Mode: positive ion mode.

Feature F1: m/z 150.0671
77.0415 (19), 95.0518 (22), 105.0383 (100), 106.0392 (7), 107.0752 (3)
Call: Likely formula C7H7N3O ([M+H]+, ion C7H8N3O+). Some main peaks are unassigned, so the spectrum may be mixed. Retention 2.7 min.

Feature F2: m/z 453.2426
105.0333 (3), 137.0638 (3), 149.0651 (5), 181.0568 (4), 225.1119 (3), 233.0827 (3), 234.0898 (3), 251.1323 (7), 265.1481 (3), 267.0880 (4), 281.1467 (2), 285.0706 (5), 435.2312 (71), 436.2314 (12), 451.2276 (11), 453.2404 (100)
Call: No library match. Tentative formulas, best first: C26H31F2N4O+ (score 0.10, explains 91%). Losses from the precursor: H2O to 435.2312. Retention 2.9 min.

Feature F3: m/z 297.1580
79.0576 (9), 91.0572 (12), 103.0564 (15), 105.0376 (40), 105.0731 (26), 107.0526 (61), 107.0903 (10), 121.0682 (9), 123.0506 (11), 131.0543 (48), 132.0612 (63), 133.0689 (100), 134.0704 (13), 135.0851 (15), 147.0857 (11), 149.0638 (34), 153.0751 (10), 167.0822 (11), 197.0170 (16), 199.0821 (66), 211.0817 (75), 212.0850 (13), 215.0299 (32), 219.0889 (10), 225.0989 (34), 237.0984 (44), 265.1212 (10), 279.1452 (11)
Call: Ion formula probably C18H21N2O2+. This scan alone may not settle the call. Some main peaks are unassigned, so the spectrum may be mixed. Retention 3.4 min.

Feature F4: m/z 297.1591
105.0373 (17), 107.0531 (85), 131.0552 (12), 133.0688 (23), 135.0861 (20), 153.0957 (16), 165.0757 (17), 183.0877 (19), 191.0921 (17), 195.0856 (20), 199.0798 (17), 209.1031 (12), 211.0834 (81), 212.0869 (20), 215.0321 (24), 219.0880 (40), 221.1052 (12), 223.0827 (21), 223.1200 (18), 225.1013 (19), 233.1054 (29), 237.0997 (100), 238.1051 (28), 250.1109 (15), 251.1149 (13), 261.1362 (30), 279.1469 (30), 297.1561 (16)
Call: Ion formula probably C18H21N2O2+. This scan alone may not settle the call. Some main peaks are unassigned, so the spectrum may be mixed. Retention 3.6 min.

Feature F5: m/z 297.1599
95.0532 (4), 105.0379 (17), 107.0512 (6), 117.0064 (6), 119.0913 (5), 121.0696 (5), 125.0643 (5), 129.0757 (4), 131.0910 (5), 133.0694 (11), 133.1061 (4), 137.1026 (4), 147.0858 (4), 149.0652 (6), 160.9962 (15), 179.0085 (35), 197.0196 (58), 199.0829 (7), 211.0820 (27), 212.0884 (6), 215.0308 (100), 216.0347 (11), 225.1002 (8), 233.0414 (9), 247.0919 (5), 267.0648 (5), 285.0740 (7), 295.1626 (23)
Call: Ion formula probably C18H21N2O2+. This scan alone may not settle the call. Some main peaks are unassigned, so the spectrum may be mixed. Retention 3.9 min.

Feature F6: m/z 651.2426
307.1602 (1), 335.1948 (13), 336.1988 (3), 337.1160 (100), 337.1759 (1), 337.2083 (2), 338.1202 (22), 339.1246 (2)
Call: Ion formula probably C34H36N4NaO8+. Retention 4.3 min.

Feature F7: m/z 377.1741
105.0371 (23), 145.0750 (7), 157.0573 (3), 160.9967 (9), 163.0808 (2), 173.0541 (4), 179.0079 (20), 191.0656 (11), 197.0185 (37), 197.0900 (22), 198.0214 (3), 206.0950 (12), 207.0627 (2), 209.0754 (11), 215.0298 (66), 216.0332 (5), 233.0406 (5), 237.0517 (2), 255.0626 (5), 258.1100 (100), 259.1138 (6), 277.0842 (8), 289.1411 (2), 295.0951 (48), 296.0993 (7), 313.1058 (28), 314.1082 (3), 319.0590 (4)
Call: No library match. Tentative formulas, best first: C16H29N2O6S+ (score 0.12, explains 85%). Retention 4.6 min.

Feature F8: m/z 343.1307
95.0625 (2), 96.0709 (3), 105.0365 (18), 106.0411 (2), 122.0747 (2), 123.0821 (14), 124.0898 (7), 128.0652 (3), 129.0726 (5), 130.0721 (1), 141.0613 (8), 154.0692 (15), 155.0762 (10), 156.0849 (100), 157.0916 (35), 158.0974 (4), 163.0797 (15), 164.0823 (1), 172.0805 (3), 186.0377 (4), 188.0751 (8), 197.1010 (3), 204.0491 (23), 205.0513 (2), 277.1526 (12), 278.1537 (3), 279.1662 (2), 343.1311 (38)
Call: Ion formula probably C13H24N2NaO5S+. This spectrum alone may not be enough to confirm it. Retention 4.9 min.
Annotated peaks: 105.0365 C4H9OS+ | 123.0821 C8H11O+ | 129.0726 C7H13S+ | 154.0692 C8H12NS+ loss of C5H12NNaO5 | 156.0849 C8H14NS+ loss of C5H10NNaO5 | 163.0797 C7H15O2S+ loss of C6H9N2NaO3 | 188.0751 C8H14NO2S+ loss of C5H10NNaO3 | 204.0491 C11H10NOS+ loss of C2H14NNaO4 | 277.1526 C13H22N2NaO3+ loss of H2O2S | 343.1311 C13H24N2NaO5S+ (precursor)

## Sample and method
Sample origin: Homo sapiens
MS platform: maXis
Preparation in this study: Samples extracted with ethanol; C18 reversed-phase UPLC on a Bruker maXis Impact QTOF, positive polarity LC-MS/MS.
Run details: method: C18 RP-UPLC maXis Impact positive mode; clinical group: healthy late preterm infant; material: oral cavity swab
Tags: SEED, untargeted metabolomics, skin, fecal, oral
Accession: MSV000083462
